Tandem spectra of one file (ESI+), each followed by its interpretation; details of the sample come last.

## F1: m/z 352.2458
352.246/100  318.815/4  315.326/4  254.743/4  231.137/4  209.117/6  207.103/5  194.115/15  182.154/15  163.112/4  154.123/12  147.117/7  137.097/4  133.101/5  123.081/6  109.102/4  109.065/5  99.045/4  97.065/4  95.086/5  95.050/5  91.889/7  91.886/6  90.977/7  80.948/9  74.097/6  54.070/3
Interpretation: Tentative composition C18H35NNaO4+. This ion alone may not settle the call. Observed at 3.7 min.
Peak formulas, by exact mass: 74.097: C4H12N+; 95.050: C6H7O+; 95.086: C7H11+; 97.065: C6H9O+; 99.045: C5H7O2+; 109.065: C7H9O+; 109.102: C8H13+; 123.081: C8H11O+; 133.101: C10H13+; 137.097: C9H13O+; 147.117: C11H15+; 154.123: C9H16NO+ (loss of C9H19NaO3); 163.112: C11H15O+ (loss of C7H20NNaO3); 182.154: C11H20NO+ (loss of C7H15NaO3); 194.115: C9H17NNaO2+ (loss of C9H18O2); 352.246: C18H35NNaO4+ (precursor)

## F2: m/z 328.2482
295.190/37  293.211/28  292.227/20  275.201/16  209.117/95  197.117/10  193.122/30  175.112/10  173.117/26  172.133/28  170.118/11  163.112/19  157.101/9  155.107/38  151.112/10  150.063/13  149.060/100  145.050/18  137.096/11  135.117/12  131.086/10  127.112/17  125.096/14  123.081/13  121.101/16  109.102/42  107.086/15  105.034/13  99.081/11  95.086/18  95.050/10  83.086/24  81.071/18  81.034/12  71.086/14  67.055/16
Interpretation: Tentative composition C18H34NO4+. Observed at 3.7 min.
Peak formulas, by exact mass: 67.055: C5H7+; 71.086: C5H11+; 81.034: C5H5O+; 81.071: C6H9+; 83.086: C6H11+; 95.050: C6H7O+; 95.086: C7H11+; 99.081: C6H11O+; 105.034: C7H5O+; 107.086: C8H11+; 109.102: C8H13+; 121.101: C9H13+; 123.081: C8H11O+; 125.096: C8H13O+; 127.112: C8H15O+; 131.086: C10H11+ (loss of C8H23NO4); 135.117: C10H15+ (loss of C8H19NO4); 137.096: C9H13O+ (loss of C9H21NO3); 145.050: C6H9O4+ (loss of C12H25N); 149.060: C9H9O2+ (loss of C9H25NO2); 151.112: C10H15O+ (loss of C8H19NO3); 155.107: C9H15O2+ (loss of C9H19NO2); 157.101: C12H13+ (loss of C6H21NO4); 163.112: C11H15O+ (loss of C7H19NO3); 170.118: C9H16NO2+ (loss of C9H18O2); 172.133: C9H18NO2+ (loss of C9H16O2); 173.117: C9H17O3+ (loss of C9H17NO); 175.112: C12H15O+ (loss of C6H19NO3); 197.117: C11H17O3+ (loss of C7H17NO); 275.201: C18H27O2+ (loss of 2 H2O + NH3); 292.227: C18H30NO2+ (loss of 2 H2O); 293.211: C18H29O3+ (loss of H2O + NH3)

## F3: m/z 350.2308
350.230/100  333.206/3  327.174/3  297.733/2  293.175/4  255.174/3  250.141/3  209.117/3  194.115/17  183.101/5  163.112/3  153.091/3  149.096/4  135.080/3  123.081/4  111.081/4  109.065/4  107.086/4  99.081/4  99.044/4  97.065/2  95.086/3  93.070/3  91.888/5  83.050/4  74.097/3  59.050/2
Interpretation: Tentative composition C18H33NNaO4+. This scan alone may not settle the call. Observed at 3.7 min.
Peak formulas, by exact mass: 59.050: C3H7O+; 74.097: C4H12N+; 83.050: C5H7O+; 93.070: C7H9+; 95.086: C7H11+; 97.065: C6H9O+; 99.044: C5H7O2+; 99.081: C6H11O+; 107.086: C8H11+; 109.065: C7H9O+; 111.081: C7H11O+; 123.081: C8H11O+; 135.080: C9H11O+; 149.096: C10H13O+; 153.091: C9H13O2+ (loss of C9H20NNaO2); 163.112: C11H15O+ (loss of C7H18NNaO3); 183.101: C10H15O3+ (loss of C8H18NNaO); 194.115: C9H17NNaO2+ (loss of C9H16O2); 209.117: C12H17O3+ (loss of C6H16NNaO); 250.141: C12H21NNaO3+ (loss of C6H12O); 255.174: C18H23O+ (loss of H10NNaO3); 350.230: C18H33NNaO4+ (precursor)

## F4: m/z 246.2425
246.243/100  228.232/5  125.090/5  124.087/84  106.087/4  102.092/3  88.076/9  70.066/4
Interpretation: Ion formula C14H32NO2+; adduct and structure open. Observed at 3.7 min.

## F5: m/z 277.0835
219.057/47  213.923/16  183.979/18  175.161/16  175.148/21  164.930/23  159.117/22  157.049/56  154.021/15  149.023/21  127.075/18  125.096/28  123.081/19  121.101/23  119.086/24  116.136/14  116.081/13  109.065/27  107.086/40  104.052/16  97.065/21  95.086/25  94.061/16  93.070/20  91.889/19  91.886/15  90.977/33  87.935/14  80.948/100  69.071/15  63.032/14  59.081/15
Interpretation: Ion formula C13H18KO4+; adduct and structure open. This ion alone may not settle the call. Observed at 3.8 min.

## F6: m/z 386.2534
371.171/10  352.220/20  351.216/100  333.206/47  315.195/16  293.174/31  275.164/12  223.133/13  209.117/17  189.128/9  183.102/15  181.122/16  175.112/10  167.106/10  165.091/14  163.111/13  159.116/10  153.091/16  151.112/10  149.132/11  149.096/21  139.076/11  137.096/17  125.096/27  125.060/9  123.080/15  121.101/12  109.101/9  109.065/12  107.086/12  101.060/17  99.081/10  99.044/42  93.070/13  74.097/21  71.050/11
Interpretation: Tentative composition C20H36NO6+. Observed at 3.8 min.
Peak formulas, by exact mass: 71.050: C4H7O+; 93.070: C7H9+; 99.044: C5H7O2+; 99.081: C6H11O+; 101.060: C5H9O2+; 107.086: C8H11+; 109.065: C7H9O+; 109.101: C8H13+; 121.101: C9H13+; 123.080: C8H11O+; 125.060: C7H9O2+; 125.096: C8H13O+; 137.096: C9H13O+; 139.076: C8H11O2+; 149.096: C10H13O+; 149.132: C11H17+; 151.112: C10H15O+; 153.091: C9H13O2+; 159.116: C12H15+; 163.111: C11H15O+; 165.091: C10H13O2+; 167.106: C10H15O2+; 175.112: C12H15O+; 181.122: C11H17O2+; 183.102: C10H15O3+; 189.128: C13H17O+ (loss of C7H19NO5); 209.117: C12H17O3+ (loss of C8H19NO3); 223.133: C13H19O3+ (loss of C7H17NO3); 275.164: C17H23O3+ (loss of C3H13NO3); 293.174: C17H25O4+ (loss of C3H11NO2); 315.195: C20H27O3+ (loss of H9NO3); 333.206: C20H29O4+ (loss of 2 H2O + NH3); 351.216: C20H31O5+ (loss of H2O + NH3)

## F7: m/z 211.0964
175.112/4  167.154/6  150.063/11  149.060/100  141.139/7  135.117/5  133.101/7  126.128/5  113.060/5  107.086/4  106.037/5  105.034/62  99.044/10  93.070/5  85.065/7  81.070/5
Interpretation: Likely 2-(2-Hydroxyethoxy)ethyl benzoate, O=C(OCCOCCO)c1ccccc1 (C11H14O4, [M+H]+). Observed at 3.8 min.
Peak formulas, by exact mass: 81.070: C6H9+ (loss of C5H6O4); 85.065: C5H9O+ (loss of C6H6O3); 93.070: C7H9+ (loss of C4H6O4); 99.044: C5H7O2+ (loss of C6H8O2); 105.034: C7H5O+ benzoyl; 107.086: C8H11+ (loss of C3H4O4); 113.060: C6H9O2+ (loss of C5H6O2); 133.101: C10H13+ (loss of CH2O4); 149.060: C9H9O2+ (loss of C2H6O2)
Possible structures for C11H14O4 [M+H]+ (probability): 2-(2-Hydroxyethoxy)ethyl benzoate, O=C(OCCOCCO)c1ccccc1 (0.71); something else (0.29)

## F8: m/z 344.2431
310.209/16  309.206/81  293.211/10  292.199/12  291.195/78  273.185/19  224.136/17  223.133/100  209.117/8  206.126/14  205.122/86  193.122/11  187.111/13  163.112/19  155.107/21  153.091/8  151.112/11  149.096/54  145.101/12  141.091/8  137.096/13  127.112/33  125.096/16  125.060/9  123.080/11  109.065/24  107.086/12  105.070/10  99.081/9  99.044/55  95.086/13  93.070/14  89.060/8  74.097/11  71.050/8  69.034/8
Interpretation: Likely formula C18H30O5 ([M+NH4]+, ion C18H34NO5+). Observed at 3.8 min.
Peak formulas, by exact mass: 69.034: C4H5O+; 71.050: C4H7O+; 93.070: C7H9+; 95.086: C7H11+; 99.044: C5H7O2+; 99.081: C6H11O+; 105.070: C8H9+; 107.086: C8H11+; 109.065: C7H9O+; 123.080: C8H11O+; 125.060: C7H9O2+; 125.096: C8H13O+; 127.112: C8H15O+; 137.096: C9H13O+; 141.091: C8H13O2+; 145.101: C11H13+ (loss of C7H21NO5); 149.096: C10H13O+ (loss of C8H21NO4); 151.112: C10H15O+ (loss of C8H19NO4); 153.091: C9H13O2+ (loss of C9H21NO3); 155.107: C9H15O2+ (loss of C9H19NO3); 163.112: C11H15O+ (loss of C7H19NO4); 187.111: C13H15O+ (loss of C5H19NO4); 273.185: C18H25O2+ (loss of H9NO3); 291.195: C18H27O3+ (loss of 2 H2O + NH3); 309.206: C18H29O4+ (loss of H2O + NH3)

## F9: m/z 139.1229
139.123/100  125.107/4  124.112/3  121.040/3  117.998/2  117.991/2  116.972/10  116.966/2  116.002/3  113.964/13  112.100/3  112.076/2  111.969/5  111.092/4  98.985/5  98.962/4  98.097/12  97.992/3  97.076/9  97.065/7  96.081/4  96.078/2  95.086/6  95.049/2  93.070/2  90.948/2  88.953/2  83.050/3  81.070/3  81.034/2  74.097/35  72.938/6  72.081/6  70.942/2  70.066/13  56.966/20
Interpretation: Ion formula C8H15N2+; adduct and structure open. This scan alone may not settle the call. Observed at 3.8 min.
Peak formulas, by exact mass: 70.066: C4H8N+ (loss of C4H7N); 72.081: C4H10N+ (loss of C4H5N); 74.097: C4H12N+ (loss of C4H3N); 81.070: C6H9+ (loss of C2H6N2); 93.070: C7H9+ (loss of CH6N2); 95.086: C7H11+ (loss of CH4N2); 96.081: C6H10N+ (loss of C2H5N); 97.076: C5H9N2+ (loss of C3H6); 98.097: C6H12N+ (loss of C2H3N); 111.092: C6H11N2+ (loss of C2H4); 125.107: C7H13N2+ (loss of CH2); 139.123: C8H15N2+ (precursor)

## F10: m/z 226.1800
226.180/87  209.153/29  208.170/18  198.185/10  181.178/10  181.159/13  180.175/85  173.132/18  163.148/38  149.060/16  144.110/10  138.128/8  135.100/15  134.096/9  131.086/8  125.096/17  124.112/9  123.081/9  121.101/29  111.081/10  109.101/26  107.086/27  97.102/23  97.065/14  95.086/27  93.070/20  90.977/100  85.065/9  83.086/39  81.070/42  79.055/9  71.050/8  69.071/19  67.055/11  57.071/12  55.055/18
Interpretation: Tentative composition C13H24NO2+. Observed at 3.8 min.
Peak formulas, by exact mass: 55.055: C4H7+ (loss of C9H17NO2); 57.071: C4H9+ (loss of C9H15NO2); 67.055: C5H7+ (loss of C8H17NO2); 69.071: C5H9+ (loss of C8H15NO2); 71.050: C4H7O+ (loss of C9H17NO); 79.055: C6H7+ (loss of C7H17NO2); 81.070: C6H9+ (loss of C7H15NO2); 83.086: C6H11+ (loss of C7H13NO2); 85.065: C5H9O+ (loss of C8H15NO); 93.070: C7H9+ (loss of C6H15NO2); 95.086: C7H11+ (loss of C6H13NO2); 97.065: C6H9O+ (loss of C7H15NO); 97.102: C7H13+ (loss of C6H11NO2); 107.086: C8H11+ (loss of C5H13NO2); 109.101: C8H13+ (loss of C5H11NO2); 111.081: C7H11O+ (loss of C6H13NO); 121.101: C9H13+ (loss of C4H11NO2); 123.081: C8H11O+ (loss of C5H13NO); 124.112: C8H14N+ (loss of C5H10O2); 125.096: C8H13O+ (loss of C5H11NO); 131.086: C10H11+ (loss of C3H13NO2); 138.128: C9H16N+ (loss of C4H8O2); 163.148: C12H19+ (loss of CH5NO2); 173.132: C13H17+ (loss of 2 H2O + NH3); 180.175: C12H22N+ (loss of CH2O2); 181.159: C12H21O+ (loss of CH3NO); 198.185: C12H24NO+ (loss of CO); 208.170: C13H22NO+ (loss of H2O); 209.153: C13H21O2+ (loss of NH3); 226.180: C13H24NO2+ (precursor)

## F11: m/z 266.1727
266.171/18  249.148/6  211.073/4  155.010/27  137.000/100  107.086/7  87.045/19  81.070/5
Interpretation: Ion formula C13H25NNaO3+; adduct and structure open. This ion alone may not settle the call. Observed at 3.8 min.

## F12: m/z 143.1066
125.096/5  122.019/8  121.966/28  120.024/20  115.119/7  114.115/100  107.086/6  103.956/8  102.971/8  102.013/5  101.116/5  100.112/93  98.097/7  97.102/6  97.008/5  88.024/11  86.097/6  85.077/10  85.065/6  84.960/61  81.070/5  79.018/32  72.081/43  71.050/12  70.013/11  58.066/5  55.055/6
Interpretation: Likely formula C8H14O2 ([M+H]+, ion C8H15O2+). Some main peaks are unassigned, so the spectrum may be mixed. Observed at 3.8 min.

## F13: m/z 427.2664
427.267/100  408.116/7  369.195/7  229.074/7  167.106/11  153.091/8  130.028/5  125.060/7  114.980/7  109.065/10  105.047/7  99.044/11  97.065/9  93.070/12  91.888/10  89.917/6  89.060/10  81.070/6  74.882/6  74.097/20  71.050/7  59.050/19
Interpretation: Likely formula C21H40O7 ([M+Na]+, ion C21H40NaO7+). This ion alone may not settle the call. Observed at 3.9 min.
Peak formulas, by exact mass: 59.050: C3H7O+; 71.050: C4H7O+; 81.070: C6H9+; 89.060: C4H9O2+; 93.070: C7H9+; 97.065: C6H9O+; 99.044: C5H7O2+; 109.065: C7H9O+; 125.060: C7H9O2+; 153.091: C9H13O2+; 167.106: C10H15O2+; 427.267: C21H40NaO7+ (precursor)

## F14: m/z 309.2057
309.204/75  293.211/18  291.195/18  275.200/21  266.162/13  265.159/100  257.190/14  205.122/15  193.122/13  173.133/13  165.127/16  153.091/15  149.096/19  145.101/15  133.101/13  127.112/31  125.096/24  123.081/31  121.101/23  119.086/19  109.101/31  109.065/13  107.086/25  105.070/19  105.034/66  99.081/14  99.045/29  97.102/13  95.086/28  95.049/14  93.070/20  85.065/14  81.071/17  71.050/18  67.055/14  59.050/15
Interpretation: Mass differences fit H2O to 291.195. Small ions: 173.133 C13H17+, 165.127 C11H17O+, 149.096 C10H13O+, 145.101 C11H13+, 133.101 C10H13+, 127.112 C8H15O+, 125.096 C8H13O+, 123.081 C8H11O+, 121.101 C9H13+, 119.086 C9H11+, 109.101 C8H13+, 109.065 C7H9O+, 107.086 C8H11+, 105.070 C8H9+, 99.081 C6H11O+, 99.045 C5H7O2+, 97.102 C7H13+, 95.086 C7H11+, 95.049 C6H7O+, 93.070 C7H9+. Observed at 3.9 min.

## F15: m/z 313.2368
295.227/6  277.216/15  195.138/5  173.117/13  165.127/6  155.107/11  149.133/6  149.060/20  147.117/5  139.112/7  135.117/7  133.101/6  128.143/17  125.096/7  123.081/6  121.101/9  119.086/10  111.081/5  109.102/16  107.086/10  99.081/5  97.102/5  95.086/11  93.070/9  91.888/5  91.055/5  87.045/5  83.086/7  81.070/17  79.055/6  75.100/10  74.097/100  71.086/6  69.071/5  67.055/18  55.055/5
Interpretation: Likely formula C18H32O4 ([M+H]+, ion C18H33O4+). Observed at 3.9 min.
Peak formulas, by exact mass: 55.055: C4H7+; 67.055: C5H7+; 69.071: C5H9+; 71.086: C5H11+; 79.055: C6H7+; 81.070: C6H9+; 83.086: C6H11+; 87.045: C4H7O2+; 91.055: C7H7+; 93.070: C7H9+; 95.086: C7H11+; 97.102: C7H13+; 99.081: C6H11O+; 107.086: C8H11+; 109.102: C8H13+; 111.081: C7H11O+; 119.086: C9H11+ (loss of C9H22O4); 121.101: C9H13+ (loss of C9H20O4); 123.081: C8H11O+ (loss of C10H22O3); 125.096: C8H13O+ (loss of C10H20O3); 133.101: C10H13+ (loss of C8H20O4); 135.117: C10H15+ (loss of C8H18O4); 139.112: C9H15O+ (loss of C9H18O3); 147.117: C11H15+ (loss of C7H18O4); 149.060: C9H9O2+ (loss of C9H24O2); 149.133: C11H17+ (loss of C7H16O4); 155.107: C9H15O2+ (loss of C9H18O2); 165.127: C11H17O+ (loss of C7H16O3); 173.117: C9H17O3+ (loss of C9H16O); 195.138: C12H19O2+ (loss of C6H14O2); 277.216: C18H29O2+ (loss of 2 H2O); 295.227: C18H31O3+ (loss of H2O)

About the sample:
Organism: Homo sapiens
Instrument: Q Exactive
Study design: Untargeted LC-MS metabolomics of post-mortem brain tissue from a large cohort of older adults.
Sample: material: brain tissue
Data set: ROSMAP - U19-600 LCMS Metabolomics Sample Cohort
Keywords: brain
Repository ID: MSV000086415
